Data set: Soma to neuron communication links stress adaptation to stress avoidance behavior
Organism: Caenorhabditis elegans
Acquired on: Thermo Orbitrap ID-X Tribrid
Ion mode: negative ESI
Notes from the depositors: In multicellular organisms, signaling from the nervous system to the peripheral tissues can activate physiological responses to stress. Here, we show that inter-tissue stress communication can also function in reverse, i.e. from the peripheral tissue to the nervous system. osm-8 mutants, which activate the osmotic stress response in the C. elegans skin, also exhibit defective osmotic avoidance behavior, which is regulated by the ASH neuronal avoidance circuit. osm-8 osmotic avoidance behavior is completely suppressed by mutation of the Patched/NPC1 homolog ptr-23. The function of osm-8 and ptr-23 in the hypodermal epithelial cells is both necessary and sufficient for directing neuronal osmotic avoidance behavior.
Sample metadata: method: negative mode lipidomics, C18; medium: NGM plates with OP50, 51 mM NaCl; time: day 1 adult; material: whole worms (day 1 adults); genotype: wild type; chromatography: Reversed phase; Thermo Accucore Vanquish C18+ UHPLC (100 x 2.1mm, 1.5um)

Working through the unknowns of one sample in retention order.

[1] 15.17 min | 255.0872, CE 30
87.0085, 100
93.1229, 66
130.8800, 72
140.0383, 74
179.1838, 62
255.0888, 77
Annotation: Best ion formula, uncertain: C12H15O6-. The spectrum may be mixed.

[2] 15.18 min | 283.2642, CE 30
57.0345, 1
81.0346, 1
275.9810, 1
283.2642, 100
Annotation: The ion is C18H35O2-. A better scan would help confirm this. (p = 0.94).
Peak assignments: 283.2642 C18H35O2- precursor; 81.0346 C5H5O-; 57.0345 C3H5O-

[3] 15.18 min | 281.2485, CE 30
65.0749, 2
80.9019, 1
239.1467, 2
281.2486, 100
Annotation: Best ion formula, uncertain: C18H33O2-. Possibly formed in the source.

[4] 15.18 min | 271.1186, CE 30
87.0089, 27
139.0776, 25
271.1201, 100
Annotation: The ion is C13H19O6-. A better scan would help confirm this. (p = 0.97).
Peak assignments: 271.1201 C13H19O6- precursor; 87.0089 C3H3O3-

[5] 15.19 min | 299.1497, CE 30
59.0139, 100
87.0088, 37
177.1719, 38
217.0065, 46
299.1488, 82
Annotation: The ion is C15H23O6-. A better scan would help confirm this. (p = 0.94) The spectrum may be mixed.
Peak assignments: 299.1488 C15H23O6- precursor; 87.0088 C3H3O3-; 59.0139 C2H3O2-

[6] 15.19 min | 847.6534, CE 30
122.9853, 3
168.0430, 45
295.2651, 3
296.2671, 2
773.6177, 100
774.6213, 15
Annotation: Best ion formula, uncertain: C46H92N2O9P-. (p = 0.89).
Peak assignments: 773.6177 C43H86N2O7P- (loss of C3H6O2); 168.0430 C4H11NO4P-

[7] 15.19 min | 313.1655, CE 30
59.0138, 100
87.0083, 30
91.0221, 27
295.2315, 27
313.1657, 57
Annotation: Best ion formula, uncertain: C16H25O6-. A better scan would help confirm this. (p = 0.84) The spectrum may be mixed.
Peak assignments: 313.1657 C16H25O6- precursor; 87.0083 C3H3O3-; 59.0138 C2H3O2-

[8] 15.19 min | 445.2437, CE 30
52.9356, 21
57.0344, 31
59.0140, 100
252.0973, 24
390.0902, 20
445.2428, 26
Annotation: Best ion formula, uncertain: C22H37O9-. A better scan would help confirm this. (p = 0.83) The spectrum may be mixed.
Peak assignments: 445.2428 C22H37O9- precursor; 59.0140 C2H3O2-; 57.0344 C3H5O-

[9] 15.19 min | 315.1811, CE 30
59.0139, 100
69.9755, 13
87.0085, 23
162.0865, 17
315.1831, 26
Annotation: Best ion formula, uncertain: C16H27O6-. (p = 0.66) The spectrum may be mixed.
Peak assignments: 315.1831 C16H27O6- precursor; 87.0085 C3H3O3-; 59.0139 C2H3O2-

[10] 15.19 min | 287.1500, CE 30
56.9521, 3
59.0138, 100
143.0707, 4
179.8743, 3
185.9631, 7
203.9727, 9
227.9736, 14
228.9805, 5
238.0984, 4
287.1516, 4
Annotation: Best ion formula, uncertain: C14H23O6-. (p = 0.57) The spectrum may be mixed.
Peak assignments: 287.1516 C14H23O6- precursor; 59.0138 C2H3O2-

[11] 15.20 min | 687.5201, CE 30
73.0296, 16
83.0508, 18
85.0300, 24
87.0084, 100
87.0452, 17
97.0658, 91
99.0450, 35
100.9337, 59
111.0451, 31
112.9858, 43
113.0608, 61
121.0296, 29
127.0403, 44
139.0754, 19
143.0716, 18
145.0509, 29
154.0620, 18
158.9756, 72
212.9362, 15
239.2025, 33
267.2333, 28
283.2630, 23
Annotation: Formula: undetermined. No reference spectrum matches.

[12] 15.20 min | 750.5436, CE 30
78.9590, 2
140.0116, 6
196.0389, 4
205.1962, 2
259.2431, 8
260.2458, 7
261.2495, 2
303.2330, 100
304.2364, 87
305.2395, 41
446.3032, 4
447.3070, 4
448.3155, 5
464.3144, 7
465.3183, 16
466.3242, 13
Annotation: Likely formula C43H78NO7P ([M-H]-, ion C43H77NO7P-). Class: Glycerophospholipids. (p = 0.99).
Peak assignments: 464.3144 C23H47NO6P-; 303.2330 C20H31O2-; 259.2431 C19H31-; 140.0116 C2H7NO4P-

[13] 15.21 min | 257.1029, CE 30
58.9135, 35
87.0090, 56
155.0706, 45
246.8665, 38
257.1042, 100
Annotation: Best ion formula, uncertain: C12H17O6-. (p = 0.64) The spectrum may be mixed.
Peak assignments: 257.1042 C12H17O6- precursor; 155.0706 C8H11O3-; 87.0090 C3H3O3-

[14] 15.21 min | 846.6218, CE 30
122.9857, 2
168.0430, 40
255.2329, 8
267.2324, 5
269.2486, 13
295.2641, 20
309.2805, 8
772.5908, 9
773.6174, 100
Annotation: The ion is C46H89NO10P-.

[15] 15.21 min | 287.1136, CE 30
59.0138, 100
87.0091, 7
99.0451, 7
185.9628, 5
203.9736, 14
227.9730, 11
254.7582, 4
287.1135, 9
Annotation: Best ion formula, uncertain: C13H19O7-. (p = 0.56) The spectrum may be mixed.
Peak assignments: 287.1135 C13H19O7- precursor; 99.0451 C5H7O2-; 87.0091 C3H3O3-; 59.0138 C2H3O2-

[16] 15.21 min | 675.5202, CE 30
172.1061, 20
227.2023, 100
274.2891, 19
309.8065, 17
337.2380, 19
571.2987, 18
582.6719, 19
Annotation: Best ion formula, uncertain: C41H71O7-. (p = 0.58).
Peak assignments: 337.2380 C20H33O4-; 227.2023 C14H27O2-

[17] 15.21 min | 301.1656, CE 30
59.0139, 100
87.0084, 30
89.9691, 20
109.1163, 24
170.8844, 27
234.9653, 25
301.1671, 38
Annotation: Best ion formula, uncertain: C15H25O6-. (p = 0.76) The spectrum may be mixed.
Peak assignments: 301.1671 C15H25O6- precursor; 87.0084 C3H3O3-; 59.0139 C2H3O2-

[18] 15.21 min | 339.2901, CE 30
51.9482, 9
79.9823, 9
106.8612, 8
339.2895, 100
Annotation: Best ion formula, uncertain: C21H39O3-. The spectrum may be mixed.

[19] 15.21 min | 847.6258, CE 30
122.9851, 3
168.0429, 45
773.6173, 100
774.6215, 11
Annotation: The ion is C46H89NO10P-. The selected precursor is its M+1 isotope peak. The spectrum may be mixed.

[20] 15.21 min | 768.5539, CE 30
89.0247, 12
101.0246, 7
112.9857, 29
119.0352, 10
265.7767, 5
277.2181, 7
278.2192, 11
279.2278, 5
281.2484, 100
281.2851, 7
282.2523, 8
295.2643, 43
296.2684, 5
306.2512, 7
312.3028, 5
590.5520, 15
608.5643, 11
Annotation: Likely the lipid PE 38:3 (C43H80NO8P, [M-H]-). (p = 0.74).
Peak assignments: 590.5520 C38H72NO3-; 295.2643 C19H35O2-; 281.2851 C19H37O-; 281.2484 C18H33O2-; 277.2181 C18H29O2-; 119.0352 C4H7O4-; 101.0246 C4H5O3-; 89.0247 C3H5O3-

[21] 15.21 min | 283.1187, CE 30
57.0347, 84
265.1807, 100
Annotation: Best ion formula, uncertain: C14H19O6-. A better scan would help confirm this. The spectrum may be mixed.

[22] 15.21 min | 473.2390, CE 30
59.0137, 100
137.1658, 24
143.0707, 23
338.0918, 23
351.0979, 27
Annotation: Best ion formula, uncertain: C23H37O10-. A better scan would help confirm this. (p = 0.84) The spectrum may be mixed.
Peak assignments: 143.0707 C7H11O3-; 59.0137 C2H3O2-
